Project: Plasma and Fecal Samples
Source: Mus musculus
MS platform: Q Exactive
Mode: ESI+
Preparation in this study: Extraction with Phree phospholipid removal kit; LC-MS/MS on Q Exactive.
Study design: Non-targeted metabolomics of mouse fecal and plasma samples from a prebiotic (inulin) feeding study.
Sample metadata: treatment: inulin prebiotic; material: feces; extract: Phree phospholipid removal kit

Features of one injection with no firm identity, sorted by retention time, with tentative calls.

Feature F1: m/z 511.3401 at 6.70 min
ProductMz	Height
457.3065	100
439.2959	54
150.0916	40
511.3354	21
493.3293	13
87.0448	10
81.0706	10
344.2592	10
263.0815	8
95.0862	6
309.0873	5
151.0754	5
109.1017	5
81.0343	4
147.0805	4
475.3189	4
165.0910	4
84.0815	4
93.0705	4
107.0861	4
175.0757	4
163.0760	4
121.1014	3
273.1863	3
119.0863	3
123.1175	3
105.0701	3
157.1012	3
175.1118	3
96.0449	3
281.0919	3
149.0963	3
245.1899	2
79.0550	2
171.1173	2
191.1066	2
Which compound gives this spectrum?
C27H47N2O7+; most likely C27H46N2O7 as [M+H]+. No structure assigned. Likely class: Fatty Acyls.
Annotated peaks: 511.3354 = precursor | 493.3293 = C27H45N2O6+ (loss of H2O) | 475.3189 = C27H43N2O5+ (loss of 2 H2O) | 457.3065 = C27H41N2O4+ (loss of 3 H2O) | 439.2959 = C27H39N2O3+ (loss of H8O4) | 344.2592 = C22H34NO2+ | 165.0910 = C10H13O2+ | 151.0754 = C9H11O2+ | 150.0916 = C9H12NO+ | 147.0805 = C10H11O+ | 109.1017 = C8H13+ | 95.0862 = C7H11+ | 87.0448 = C4H7O2+ | 81.0706 = C6H9+ | 81.0343 = C5H5O+

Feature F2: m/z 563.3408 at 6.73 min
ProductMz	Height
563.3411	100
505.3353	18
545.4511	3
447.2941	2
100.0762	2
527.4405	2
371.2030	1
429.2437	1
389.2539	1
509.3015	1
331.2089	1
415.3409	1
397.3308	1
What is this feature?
C26H52NaO11+; most likely C26H52O11 as [M+Na]+. No structure assigned.
Chance of each structure for C26H52O11 [M+Na]+: CC(O)COC(C)COC(C)COC(C)COC(C)COC(C)COC(C)COC(C)COCC(=O)O (in silico) (0.09) | CC(CO)OCC(C)OCC(C)OCC(C)OCC(C)OCC(C)OCC(C)OCC(C)OCC(=O)O (in silico) (0.06) | not listed (0.85)
Annotated peaks: 563.3411 = precursor | 505.3353 = C24H50NaO9+ (loss of C2H2O2) | 371.2030 = C17H32NaO7+

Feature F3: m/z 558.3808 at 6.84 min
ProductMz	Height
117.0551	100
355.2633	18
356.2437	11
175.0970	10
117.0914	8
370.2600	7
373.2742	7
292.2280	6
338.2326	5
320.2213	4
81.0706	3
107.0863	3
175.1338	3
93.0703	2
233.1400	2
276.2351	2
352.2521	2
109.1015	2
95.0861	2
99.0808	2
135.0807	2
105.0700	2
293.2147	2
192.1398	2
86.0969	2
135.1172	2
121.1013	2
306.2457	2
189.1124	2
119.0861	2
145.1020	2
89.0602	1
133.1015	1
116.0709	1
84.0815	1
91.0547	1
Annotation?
Tentative formulas, best first: C33H52NO6+ 0.58. Assuming C33H52NO6+: main product ions: 373.2742 C24H37O3+, 370.2600 C20H36NO5+, 356.2437 C19H34NO5+, 355.2633 C24H35O2+, 338.2326 C19H32NO4+, 292.2280 C18H30NO2+, 175.0970 C8H15O4+, 117.0914 C6H13O2+, 117.0551 C5H9O3+.
